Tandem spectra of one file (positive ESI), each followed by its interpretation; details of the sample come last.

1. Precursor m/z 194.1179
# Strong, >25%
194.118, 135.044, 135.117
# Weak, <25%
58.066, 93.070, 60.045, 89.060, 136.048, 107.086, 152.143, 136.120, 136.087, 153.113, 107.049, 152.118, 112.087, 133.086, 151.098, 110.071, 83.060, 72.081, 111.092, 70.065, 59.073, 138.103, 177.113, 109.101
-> Ion formula probably C11H16NO2+. Estimated probability 0.80. Elutes at 493 s.
Peak assignments: 58.066 = C3H8N+; 60.045 = C2H6NO+; 93.070 = C7H9+; 107.049 = C7H7O+; 107.086 = C8H11+; 135.044 = C8H7O2+; 135.117 = C10H15+; 194.118 = precursor
Chance of each structure: (3-carboxyphenyl)methyl-trimethylazanium, C[N+](C)(C)Cc1cccc(C(=O)O)c1 as [M]+: 0.30; (4-carboxyphenyl)methyl-trimethylazanium, C[N+](C)(C)Cc1ccc(C(=O)O)cc1 as [M]+: 0.17; 1,3-Benzodioxolylbutanamine, CCC(N)Cc1ccc2c(c1)OCO2 as [M+H]+: 0.07; none of these: 0.46

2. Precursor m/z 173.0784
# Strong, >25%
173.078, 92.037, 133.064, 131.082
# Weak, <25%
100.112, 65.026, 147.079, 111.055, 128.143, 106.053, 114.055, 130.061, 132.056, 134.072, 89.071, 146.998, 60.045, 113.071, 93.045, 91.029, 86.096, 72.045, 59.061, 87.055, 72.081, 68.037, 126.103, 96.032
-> No confident match or formula. Elutes at 495 s.

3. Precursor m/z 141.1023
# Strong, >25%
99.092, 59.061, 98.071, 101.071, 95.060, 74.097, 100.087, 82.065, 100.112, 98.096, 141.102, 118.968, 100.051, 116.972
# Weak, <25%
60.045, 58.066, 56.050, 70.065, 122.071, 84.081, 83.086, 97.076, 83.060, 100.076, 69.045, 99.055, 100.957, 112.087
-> Ion C7H13N2O+, likely [M+H]+ of C7H12N2O; structure open. Estimated probability 0.83. Elutes at 494 s.
Peak assignments: 56.050 = C3H6N+; 58.066 = C3H8N+; 59.061 = C2H7N2+; 60.045 = C2H6NO+; 69.045 = C3H5N2+; 70.065 = C4H8N+; 74.097 = C4H12N+; 82.065 = C5H8N+; 83.060 = C4H7N2+; 83.086 = C6H11+; 84.081 = C5H10N+; 95.060 = C5H7N2+; 97.076 = C5H9N2+; 98.096 = C6H12N+; 99.055 = C4H7N2O+; 99.092 = C5H11N2+; 100.076 = C5H10NO+; 101.071 = C4H9N2O+; 141.102 = precursor

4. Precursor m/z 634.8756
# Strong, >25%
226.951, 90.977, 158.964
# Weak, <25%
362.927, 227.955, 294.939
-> Likely inorganic or metal-containing ion. Estimated probability 0.80. Elutes at 495 s.

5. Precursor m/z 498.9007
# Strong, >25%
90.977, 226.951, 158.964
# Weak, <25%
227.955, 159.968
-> Likely salt cluster ion: C7H3O10F6Na6+. Estimated probability 0.96. Elutes at 494 s.

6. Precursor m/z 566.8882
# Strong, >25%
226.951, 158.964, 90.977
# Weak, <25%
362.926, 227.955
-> Likely inorganic or metal-containing ion. Estimated probability 0.80. Elutes at 494 s.

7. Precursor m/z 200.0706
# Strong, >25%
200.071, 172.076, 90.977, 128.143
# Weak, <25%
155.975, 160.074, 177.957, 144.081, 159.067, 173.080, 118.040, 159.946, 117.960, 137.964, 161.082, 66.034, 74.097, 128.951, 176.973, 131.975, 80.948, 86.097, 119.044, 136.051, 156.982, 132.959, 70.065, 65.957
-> Ion formula probably C12H10NO2+. This spectrum alone may not be enough to confirm it. Elutes at 496 s.

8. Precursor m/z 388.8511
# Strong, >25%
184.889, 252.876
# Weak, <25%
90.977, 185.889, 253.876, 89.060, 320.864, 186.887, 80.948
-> Likely inorganic or metal-containing ion. Estimated probability 0.80. Elutes at 496 s.

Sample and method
Mass spectrometer: Q Exactive
Sample metadata: blank or medium control
Study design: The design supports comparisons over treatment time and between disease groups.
Dataset: Untargeted Metabolomics Samples UCSD
Tags: untargeted metabolomics, LCMS
MassIVE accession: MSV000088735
